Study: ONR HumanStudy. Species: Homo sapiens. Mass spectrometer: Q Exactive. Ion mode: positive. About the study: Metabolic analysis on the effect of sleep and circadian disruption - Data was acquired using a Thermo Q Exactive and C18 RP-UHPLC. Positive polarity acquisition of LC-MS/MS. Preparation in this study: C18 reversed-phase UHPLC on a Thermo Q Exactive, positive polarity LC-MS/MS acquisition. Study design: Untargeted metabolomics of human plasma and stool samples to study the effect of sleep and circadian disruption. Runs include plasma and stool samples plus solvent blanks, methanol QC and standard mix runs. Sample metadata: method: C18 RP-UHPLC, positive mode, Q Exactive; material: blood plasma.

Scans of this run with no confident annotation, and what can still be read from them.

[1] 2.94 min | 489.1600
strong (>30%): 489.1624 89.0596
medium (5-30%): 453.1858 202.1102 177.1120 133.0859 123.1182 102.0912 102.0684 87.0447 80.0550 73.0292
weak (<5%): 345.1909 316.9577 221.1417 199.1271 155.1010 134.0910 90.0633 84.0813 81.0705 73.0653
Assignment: Small ions: 89.0596 C4H9O2+, 87.0447 C4H7O2+, 81.0705 C6H9+, 73.0292 C3H5O2+. No formula scored well. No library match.

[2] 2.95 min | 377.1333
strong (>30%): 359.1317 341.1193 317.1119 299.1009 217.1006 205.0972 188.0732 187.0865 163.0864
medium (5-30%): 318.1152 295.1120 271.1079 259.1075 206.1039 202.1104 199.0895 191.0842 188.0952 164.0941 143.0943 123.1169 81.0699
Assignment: Likely calcium adduct ion: CaC18H27NO3S+. Confidence 0.67.

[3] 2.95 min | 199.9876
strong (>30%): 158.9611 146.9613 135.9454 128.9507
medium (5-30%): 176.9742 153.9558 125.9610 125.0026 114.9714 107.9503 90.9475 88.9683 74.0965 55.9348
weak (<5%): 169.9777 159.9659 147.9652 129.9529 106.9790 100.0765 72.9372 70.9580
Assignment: Likely inorganic or metal-containing ion. Confidence 0.80.

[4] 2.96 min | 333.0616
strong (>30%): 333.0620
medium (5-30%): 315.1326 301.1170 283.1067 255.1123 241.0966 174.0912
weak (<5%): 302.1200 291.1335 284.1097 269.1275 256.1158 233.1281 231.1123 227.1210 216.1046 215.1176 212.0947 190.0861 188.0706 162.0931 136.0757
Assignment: The ion is C12H14N4NaO4S+. This ion alone may not settle the call.

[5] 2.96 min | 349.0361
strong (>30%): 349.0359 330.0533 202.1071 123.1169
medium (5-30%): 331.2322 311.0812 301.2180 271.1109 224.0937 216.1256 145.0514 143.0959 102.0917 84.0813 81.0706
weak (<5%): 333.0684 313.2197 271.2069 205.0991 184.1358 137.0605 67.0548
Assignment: Tentative composition C12H14KN4O4S+. This scan alone may not settle the call.

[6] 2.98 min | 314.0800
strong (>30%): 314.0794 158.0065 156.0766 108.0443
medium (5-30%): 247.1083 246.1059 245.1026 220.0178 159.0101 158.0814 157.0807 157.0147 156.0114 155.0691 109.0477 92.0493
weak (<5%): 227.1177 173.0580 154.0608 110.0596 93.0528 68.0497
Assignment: Candidate ion formulas, none certain: C12H16N3O5S+ (score 0.52, explains 78%). Top candidate: [M+H]+ of C12H15N3O5S. Under C12H16N3O5S+: peaks explained: 220.0178 C9H6N3O2S+, 158.0814 C7H12NO3+, 156.0766 C6H10N3O2+, 156.0114 C6H6NO2S+, 110.0596 C6H8NO+, 108.0443 C6H6NO+, 92.0493 C6H6N+, 68.0497 C4H6N+. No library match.

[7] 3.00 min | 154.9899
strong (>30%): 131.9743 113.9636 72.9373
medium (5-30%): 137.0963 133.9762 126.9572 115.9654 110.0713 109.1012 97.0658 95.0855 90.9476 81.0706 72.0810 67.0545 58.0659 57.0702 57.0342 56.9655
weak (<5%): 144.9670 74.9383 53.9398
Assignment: Likely iron adduct ion: FeC4H7N2O+. Confidence 0.96.

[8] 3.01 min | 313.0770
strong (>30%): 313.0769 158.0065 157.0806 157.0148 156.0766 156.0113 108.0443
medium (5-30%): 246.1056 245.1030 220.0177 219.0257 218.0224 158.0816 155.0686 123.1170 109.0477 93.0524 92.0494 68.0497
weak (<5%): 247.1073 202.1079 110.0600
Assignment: Small ions: 92.0494 C6H6N+, 68.0497 C4H6N+. No formula scored well. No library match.

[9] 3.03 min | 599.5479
strong (>30%): 599.5474 [precursor] 140.1434 [C9H18N+] 58.0655 [C3H8N+]
medium (5-30%): 487.4338 460.4135 [C26H50N7+] 348.2930 341.3081 84.0813 [C5H10N+]
weak (<5%): 486.4314 464.1865 461.4201 328.1794 312.9625 298.2041 196.1355 168.0474 150.8415 141.1485 123.1171 89.0603 75.9448
Assignment: Tentative composition C35H67N8+. Confidence 0.70.
Ranked candidates for C35H66N8 [M+H]+: CC(C)(C)CC(C)(C)Nc1nc2nc(n1)N(C1CC(C)(C)NC(C)(C)C1)CCCCCCN2C1CC(C)(C)NC(C)(C)C1: 0.16; Cc1nc(NC2CCCCC2)nc(N(CCCCCCN(C)C2CC(C)(C)NC(C)(C)C2)C2CC(C)(C)NC(C)(C)C2)n1: 0.10; none of these: 0.74

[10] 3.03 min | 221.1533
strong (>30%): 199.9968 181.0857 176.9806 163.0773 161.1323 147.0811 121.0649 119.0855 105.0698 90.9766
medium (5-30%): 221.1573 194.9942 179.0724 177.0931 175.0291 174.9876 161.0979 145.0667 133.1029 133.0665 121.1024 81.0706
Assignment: Tentative composition C14H21O2+. Much of the strong signal is not assigned to this ion.

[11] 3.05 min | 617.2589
strong (>30%): 299.1378 [C17H19N2O3+] 255.1128 [C15H15N2O2+]
medium (5-30%): 301.1219 [C21H17O2+] 300.1443 [C14H22NO6+] 256.1190
weak (<5%): 445.1131 441.3452 381.6580 302.1241 215.0507 188.8898 179.1570 145.0517 118.1361
Assignment: C33H37N4O8+; most likely C33H36N4O8 as [M+H]+. No structure assigned. Class: Tetrapyrroles and derivatives. Confidence 0.72.
Ranked candidates for C33H36N4O8 [M+H]+: C=CC1=C(C)C(=Cc2[nH]c(Cc3[nH]c(C=C4NC(=O)C(C)C4=CC(=O)O)c(C)c3CCC(=O)O)c(CCC(=O)O)c2C)NC1=O (in silico): 0.08; C=CC1=C(C)C(=O)NC1=Cc1[nH]c(Cc2[nH]c(C=C3NC(=O)C(CC(=O)O)=C3C)c(C)c2CCC(=O)O)c(CCC(=O)O)c1C (in silico): 0.03; CC(=O)c1c(O)[nH]c(C=C2N=C(CC3=NC(=Cc4[nH]c(O)c(C(C)=O)c4C)C(C)=C3CCC(=O)O)C(CCC(=O)O)=C2C)c1C: 0.03; none of these: 0.86

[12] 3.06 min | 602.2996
strong (>30%): 204.0867 [C8H14NO5+] 186.0764 [C8H12NO4+] 168.0653 [C8H10NO3+] 138.0550 [C7H8NO2+] 126.0550 [C6H8NO2+]
medium (5-30%): 283.2440 [C18H35S+] 144.0672 139.0597 133.1030 84.0447 [C4H6NO+]
weak (<5%): 98.0604 84.0816 [C5H10N+] 81.0702 [C6H9+] 78.9361 70.0658 69.9019 54.8915 50.9711
Assignment: Tentative composition C29H48NO10S+. Confidence 0.61.

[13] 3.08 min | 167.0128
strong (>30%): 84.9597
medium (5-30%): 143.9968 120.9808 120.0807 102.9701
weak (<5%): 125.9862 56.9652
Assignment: Likely inorganic or metal-containing ion. Confidence 0.80.

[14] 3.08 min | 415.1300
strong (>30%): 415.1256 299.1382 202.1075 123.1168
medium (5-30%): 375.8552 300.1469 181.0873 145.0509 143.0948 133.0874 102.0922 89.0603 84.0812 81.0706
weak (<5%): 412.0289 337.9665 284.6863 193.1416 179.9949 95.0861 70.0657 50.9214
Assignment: Small ions: 123.1168 C9H15+, 102.0922 C5H12NO+, 95.0861 C7H11+, 89.0603 C4H9O2+, 84.0812 C5H10N+, 81.0706 C6H9+. No formula scored well. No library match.

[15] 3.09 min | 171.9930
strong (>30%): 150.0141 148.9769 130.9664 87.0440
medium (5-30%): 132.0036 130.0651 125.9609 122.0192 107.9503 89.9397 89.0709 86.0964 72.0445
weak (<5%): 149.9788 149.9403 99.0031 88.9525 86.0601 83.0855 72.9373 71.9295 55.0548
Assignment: Likely inorganic or metal-containing ion. This scan alone may not settle the call. Confidence 0.78.
